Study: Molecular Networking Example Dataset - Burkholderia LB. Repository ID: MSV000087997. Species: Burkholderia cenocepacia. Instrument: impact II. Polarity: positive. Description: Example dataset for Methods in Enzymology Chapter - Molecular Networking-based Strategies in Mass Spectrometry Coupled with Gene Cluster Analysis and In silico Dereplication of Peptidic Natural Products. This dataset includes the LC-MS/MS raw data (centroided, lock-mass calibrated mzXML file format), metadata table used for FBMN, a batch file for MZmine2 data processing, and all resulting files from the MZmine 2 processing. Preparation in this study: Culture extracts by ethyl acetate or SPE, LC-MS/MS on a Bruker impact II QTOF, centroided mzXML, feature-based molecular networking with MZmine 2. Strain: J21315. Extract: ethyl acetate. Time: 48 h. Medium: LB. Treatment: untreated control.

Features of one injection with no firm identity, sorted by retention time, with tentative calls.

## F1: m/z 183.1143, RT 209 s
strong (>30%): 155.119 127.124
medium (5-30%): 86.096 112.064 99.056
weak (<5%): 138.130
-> Ion C9H15N2O2+, likely [M+H]+ of C9H14N2O2; structure open.
Candidates for C9H14N2O2 [M+H]+, with the chance of each: Cyclo(dehydroala-Leu), C=C1NC(=O)C(CC(C)C)NC1=O 0.25; Brevibactin B, CC=C1NC(=O)C(C(C)C)NC1=O 0.04; other 0.71
Peak formulas, by exact mass: m/z 86.096 C5H12N+ loss of C4H3NO2; m/z 99.056 C4H7N2O+ loss of C5H8O; m/z 127.124 C7H15N2+ loss of C2O2; m/z 155.119 C8H15N2O+ loss of CO

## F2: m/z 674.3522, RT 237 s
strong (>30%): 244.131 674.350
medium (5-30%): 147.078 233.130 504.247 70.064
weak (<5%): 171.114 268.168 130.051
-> Tentatively CC(N)C(=O)NC(C(=O)N1CCCC1C(=O)NC(Cc1ccc(O)cc1)C(=O)N1CCCC1C(=O)NC(CCC(N)=O)C(=O)O)C(C)C or a related isomer (C32H47N7O9, [M+H]+).
Candidates for C32H47N7O9 [M+H]+, with the chance of each: CC(N)C(=O)NC(C(=O)N1CCCC1C(=O)NC(Cc1ccc(O)cc1)C(=O)N1CCCC1C(=O)NC(CCC(N)=O)C(=O)O)C(C)C 0.51; other 0.49
Peak formulas, by exact mass: m/z 70.064 C4H8N+; m/z 147.078 C5H11N2O3+; m/z 171.114 C8H15N2O2+; m/z 674.350 C32H48N7O9+ (precursor)

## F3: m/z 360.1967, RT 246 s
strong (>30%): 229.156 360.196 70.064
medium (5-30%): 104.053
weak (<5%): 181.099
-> Ion C16H30N3O4S+, likely [M+H]+ of C16H29N3O4S; structure open.
Candidates for C16H29N3O4S [M+H]+, with the chance of each: Met-Pro-Ile, CCC(C)C(NC(=O)C1CCCN1C(=O)C(N)CCSC)C(=O)O 0.14; Met-Pro-Leu, CSCCC(N)C(=O)N1CCCC1C(=O)NC(CC(C)C)C(=O)O 0.09; other 0.77
Peak formulas, by exact mass: m/z 70.064 C4H8N+; m/z 104.053 C4H10NS+; m/z 360.196 C16H30N3O4S+ (precursor)

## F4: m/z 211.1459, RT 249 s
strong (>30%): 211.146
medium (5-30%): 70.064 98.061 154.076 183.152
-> Tentative composition C11H19N2O2+. A better scan would help confirm this.
Candidates for C11H18N2O2 [M+H]+, with the chance of each: Cyclo(proline-leucine), CC(C)CC1NC(=O)C2CCCN2C1=O 0.28; other 0.72
Peak formulas, by exact mass: m/z 70.064 C4H8N+; m/z 98.061 C5H8NO+; m/z 211.146 C11H19N2O2+ (precursor)

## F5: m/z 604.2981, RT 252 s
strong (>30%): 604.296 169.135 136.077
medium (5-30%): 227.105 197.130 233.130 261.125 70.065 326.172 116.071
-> The ion is C29H42N5O9+. Class: Polypeptides.
Peak formulas, by exact mass: m/z 70.065 C4H8N+; m/z 116.071 C5H10NO2+; m/z 136.077 C8H10NO+; m/z 604.296 C29H42N5O9+ (precursor)

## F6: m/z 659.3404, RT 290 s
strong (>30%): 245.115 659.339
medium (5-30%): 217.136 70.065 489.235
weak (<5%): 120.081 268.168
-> Likely CC(NC(=O)C(N)C(C)C)C(=O)N1CCCC1C(=O)NC(Cc1ccccc1)C(=O)N1CCCC1C(=O)NC(CCC(=O)O)C(=O)O or a close isomer (C32H46N6O9, [M+H]+). Class: Carboxylic acids and derivatives.
Candidates for C32H46N6O9 [M+H]+, with the chance of each: CC(NC(=O)C(N)C(C)C)C(=O)N1CCCC1C(=O)NC(Cc1ccccc1)C(=O)N1CCCC1C(=O)NC(CCC(=O)O)C(=O)O 0.73; other 0.27
Peak formulas, by exact mass: m/z 70.065 C4H8N+; m/z 659.339 C32H47N6O9+ (precursor)

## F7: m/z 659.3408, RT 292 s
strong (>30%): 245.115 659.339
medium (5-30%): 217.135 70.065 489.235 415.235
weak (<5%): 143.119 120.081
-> Likely CC(NC(=O)C(N)C(C)C)C(=O)N1CCCC1C(=O)NC(Cc1ccccc1)C(=O)N1CCCC1C(=O)NC(CCC(=O)O)C(=O)O or a close isomer (C32H46N6O9, [M+H]+). Class: Carboxylic acids and derivatives.
Candidates for C32H46N6O9 [M+H]+, with the chance of each: CC(NC(=O)C(N)C(C)C)C(=O)N1CCCC1C(=O)NC(Cc1ccccc1)C(=O)N1CCCC1C(=O)NC(CCC(=O)O)C(=O)O 0.72; other 0.28
Peak formulas, by exact mass: m/z 70.065 C4H8N+; m/z 217.135 C13H17N2O+; m/z 659.339 C32H47N6O9+ (precursor)

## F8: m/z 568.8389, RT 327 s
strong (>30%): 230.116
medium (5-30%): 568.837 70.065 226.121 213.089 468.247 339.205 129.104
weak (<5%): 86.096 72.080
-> Fragments with one fitting formula: 129.104 C6H13N2O+, 70.065 C4H8N+. Commonly read as 70.065 (proline immonium), though other structures fit.
